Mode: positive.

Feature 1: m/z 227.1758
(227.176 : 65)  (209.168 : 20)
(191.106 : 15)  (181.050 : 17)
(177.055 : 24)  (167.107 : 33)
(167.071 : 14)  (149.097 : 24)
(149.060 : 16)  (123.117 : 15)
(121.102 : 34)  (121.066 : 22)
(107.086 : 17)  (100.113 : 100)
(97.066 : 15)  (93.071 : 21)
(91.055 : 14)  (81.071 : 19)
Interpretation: Likely formula C12H22N2O2 ([M+H]+, ion C12H23N2O2+). (p = 0.85). It comes off at 442 s.
Chance of each structure for C12H22N2O2 [M+H]+: 0.11 1,8-diazacyclotetradecane-2,7-dione, O=C1CCCCC(=O)NCCCCCCN1; 0.89 none of these

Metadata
Organism or sample type: Cyrtopodium glutiniferum
MS platform: Q Exactive Plus
Study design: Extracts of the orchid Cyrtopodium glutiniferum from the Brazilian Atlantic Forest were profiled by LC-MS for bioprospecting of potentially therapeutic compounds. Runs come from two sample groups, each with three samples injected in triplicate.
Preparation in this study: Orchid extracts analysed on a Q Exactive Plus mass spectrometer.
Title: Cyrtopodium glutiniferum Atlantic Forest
